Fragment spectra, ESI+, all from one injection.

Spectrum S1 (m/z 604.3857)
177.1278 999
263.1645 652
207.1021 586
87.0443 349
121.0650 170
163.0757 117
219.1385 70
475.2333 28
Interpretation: Likely Cc1cc(CCC(=O)OCCOCCOCCOC(=O)CCc2cc(C)c(O)c(C(C)(C)C)c2)cc(C(C)(C)C)c1O (C34H50O8, [M+NH4]+). Class: Benzene and substituted derivatives. Confidence 0.85. Elutes at 10.7 min.
Assigned peaks: 263.1645 C16H23O3+; 219.1385 C14H19O2+; 207.1021 C12H15O3+; 177.1278 C12H17O+; 163.0757 C10H11O2+; 121.0650 C8H9O+; 87.0443 C4H7O2+
Possible structures for C34H50O8 [M+NH4]+ (probability): Cc1cc(CCC(=O)OCCOCCOCCOC(=O)CCc2cc(C)c(O)c(C(C)(C)C)c2)cc(C(C)(C)C)c1O: 85%; other: 15%

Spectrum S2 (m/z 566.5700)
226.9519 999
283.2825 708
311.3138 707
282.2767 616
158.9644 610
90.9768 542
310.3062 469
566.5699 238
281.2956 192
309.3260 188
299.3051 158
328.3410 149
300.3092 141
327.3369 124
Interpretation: Ion formula C36H73N2O2+; adduct and structure open. What was isolated is the M+1 isotope of that ion. Elutes at 12.3 min.

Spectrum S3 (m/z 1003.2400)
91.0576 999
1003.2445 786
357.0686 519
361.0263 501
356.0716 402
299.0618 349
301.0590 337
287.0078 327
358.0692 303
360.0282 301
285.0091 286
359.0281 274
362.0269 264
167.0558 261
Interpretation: Unknown. Elutes at 12.4 min.

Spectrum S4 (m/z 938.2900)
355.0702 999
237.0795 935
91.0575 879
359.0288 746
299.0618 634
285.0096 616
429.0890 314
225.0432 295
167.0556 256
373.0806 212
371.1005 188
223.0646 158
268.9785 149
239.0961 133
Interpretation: Likely siloxane background ion. Confidence 0.95. Elutes at 12.3 min.

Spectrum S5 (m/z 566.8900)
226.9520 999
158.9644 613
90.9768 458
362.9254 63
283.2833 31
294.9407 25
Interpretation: Likely inorganic or metal-containing ion. Confidence 0.80. Elutes at 12.7 min.

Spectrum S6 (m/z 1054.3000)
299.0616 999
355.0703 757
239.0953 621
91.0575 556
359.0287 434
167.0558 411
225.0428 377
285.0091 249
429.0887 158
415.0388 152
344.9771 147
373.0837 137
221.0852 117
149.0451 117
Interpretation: Likely siloxane background ion. Confidence 0.95. Elutes at 12.0 min.

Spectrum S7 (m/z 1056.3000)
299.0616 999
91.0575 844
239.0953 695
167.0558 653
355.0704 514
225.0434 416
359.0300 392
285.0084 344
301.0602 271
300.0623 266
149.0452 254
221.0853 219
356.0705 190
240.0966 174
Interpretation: Likely siloxane background ion. Confidence 0.95. Elutes at 13.0 min.

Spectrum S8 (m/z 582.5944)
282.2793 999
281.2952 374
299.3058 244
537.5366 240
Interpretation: C36H76N3O2+; most likely C36H72N2O2 as [M+NH4]+. No structure assigned. Confidence 0.76. Elutes at 10.8 min.
Assigned peaks: 537.5366 C34H69N2O2+ loss of C2H7N; 299.3058 C18H39N2O+; 282.2793 C18H36NO+; 281.2952 C18H37N2+
Possible structures for C36H72N2O2 [M+NH4]+ (probability): N-[2-(hexadecanoylamino)ethyl]octadecanamide, CCCCCCCCCCCCCCCCCC(=O)NCCNC(=O)CCCCCCCCCCCCCCC: 63%; other: 37%

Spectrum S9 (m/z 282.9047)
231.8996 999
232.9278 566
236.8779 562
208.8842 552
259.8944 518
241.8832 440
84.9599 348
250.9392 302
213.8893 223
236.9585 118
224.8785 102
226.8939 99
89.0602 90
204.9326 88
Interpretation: Likely inorganic or metal-containing ion. Confidence 0.80. Elutes at 13.2 min.

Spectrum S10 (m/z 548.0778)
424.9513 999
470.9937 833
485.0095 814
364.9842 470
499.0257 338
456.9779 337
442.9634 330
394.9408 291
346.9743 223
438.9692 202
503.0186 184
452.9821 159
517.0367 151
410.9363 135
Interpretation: Neutral losses: CH5N to 517.0367, C2H7N to 503.0186. Elutes at 10.1 min.

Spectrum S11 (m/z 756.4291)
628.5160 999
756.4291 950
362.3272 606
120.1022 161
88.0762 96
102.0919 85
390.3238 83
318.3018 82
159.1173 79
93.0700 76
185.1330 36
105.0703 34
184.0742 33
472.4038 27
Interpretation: Unknown. Elutes at 10.5 min.

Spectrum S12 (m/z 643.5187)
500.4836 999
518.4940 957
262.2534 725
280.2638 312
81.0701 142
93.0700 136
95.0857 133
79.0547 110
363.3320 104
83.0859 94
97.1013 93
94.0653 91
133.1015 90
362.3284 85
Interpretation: C36H72N2O5P+; most likely C36H71N2O5P as [M+H]+. No structure assigned. Confidence 0.71. Elutes at 10.8 min.
Assigned peaks: 518.4940 C34H64NO2+; 500.4836 C34H62NO+; 280.2638 C18H34NO+; 262.2534 C18H32N+; 133.1015 C10H13+; 97.1013 C7H13+; 95.0857 C7H11+; 94.0653 C6H8N+; 93.0700 C7H9+; 83.0859 C6H11+; 81.0701 C6H9+; 79.0547 C6H7+
Possible structures for C36H71N2O5P [M+H]+ (probability): CCCCCCCCCC=CCCC=CC(O)C(COP(=O)(O)CCN)NC(=O)CCCCCCCCCCCCCCC: 46%; other: 54%

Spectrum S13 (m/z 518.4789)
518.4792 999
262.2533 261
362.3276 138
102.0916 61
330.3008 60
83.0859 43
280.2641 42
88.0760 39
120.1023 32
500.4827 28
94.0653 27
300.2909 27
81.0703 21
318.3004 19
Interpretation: C30H64NO5+; most likely C30H64NO5 as [M]+. No structure assigned. Confidence 0.71. Elutes at 10.5 min.
Assigned peaks: 518.4792 C30H64NO5+ precursor; 362.3276 C20H44NO4+; 330.3008 C19H40NO3+; 318.3004 C18H40NO3+; 300.2909 C18H38NO2+; 280.2641 C18H34NO+; 262.2533 C18H32N+; 120.1023 C5H14NO2+; 102.0916 C5H12NO+; 94.0653 C6H8N+; 88.0760 C4H10NO+; 83.0859 C6H11+; 81.0703 C6H9+

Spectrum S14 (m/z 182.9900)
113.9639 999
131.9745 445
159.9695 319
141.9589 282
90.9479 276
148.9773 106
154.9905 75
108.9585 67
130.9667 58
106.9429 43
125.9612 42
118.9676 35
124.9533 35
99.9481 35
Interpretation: Likely inorganic or metal-containing ion. Confidence 0.80. Elutes at 10.3 min.

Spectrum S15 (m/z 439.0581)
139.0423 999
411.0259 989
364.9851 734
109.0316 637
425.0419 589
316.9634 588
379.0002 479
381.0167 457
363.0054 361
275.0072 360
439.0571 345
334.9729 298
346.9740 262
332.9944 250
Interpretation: Neutral losses: C2H4 to 411.0259. Elutes at 9.9 min.

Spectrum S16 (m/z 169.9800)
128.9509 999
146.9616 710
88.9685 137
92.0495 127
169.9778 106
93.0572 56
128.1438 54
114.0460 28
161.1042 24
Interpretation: Likely inorganic or metal-containing ion. Confidence 0.80. Elutes at 10.8 min.

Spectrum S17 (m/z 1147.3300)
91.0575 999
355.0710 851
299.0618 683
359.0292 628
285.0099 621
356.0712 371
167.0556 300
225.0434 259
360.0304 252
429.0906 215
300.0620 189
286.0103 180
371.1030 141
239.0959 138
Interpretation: Likely siloxane background ion. Confidence 0.95. Elutes at 12.6 min.

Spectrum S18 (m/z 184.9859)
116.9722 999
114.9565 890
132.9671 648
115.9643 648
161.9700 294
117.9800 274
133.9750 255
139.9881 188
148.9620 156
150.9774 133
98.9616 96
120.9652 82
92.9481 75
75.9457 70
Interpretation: Likely inorganic or metal-containing ion. Confidence 0.80. Elutes at 11.2 min.

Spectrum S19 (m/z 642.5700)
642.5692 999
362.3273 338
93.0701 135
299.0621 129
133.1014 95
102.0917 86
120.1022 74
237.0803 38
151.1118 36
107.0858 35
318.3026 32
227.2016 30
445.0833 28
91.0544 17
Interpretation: Unassigned. Elutes at 10.8 min.

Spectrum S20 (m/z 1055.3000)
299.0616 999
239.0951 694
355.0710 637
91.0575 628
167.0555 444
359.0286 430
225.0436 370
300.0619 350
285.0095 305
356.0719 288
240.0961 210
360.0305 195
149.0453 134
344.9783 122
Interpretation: Likely siloxane background ion. Confidence 0.95. Elutes at 11.3 min.

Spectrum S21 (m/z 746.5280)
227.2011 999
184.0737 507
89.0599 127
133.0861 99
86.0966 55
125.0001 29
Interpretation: Tentative formulas, best first: C47H73NO4P+ (100% of fragment height). Elutes at 10.5 min.

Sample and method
Acquired on: Q Exactive
Run type: blank
Study: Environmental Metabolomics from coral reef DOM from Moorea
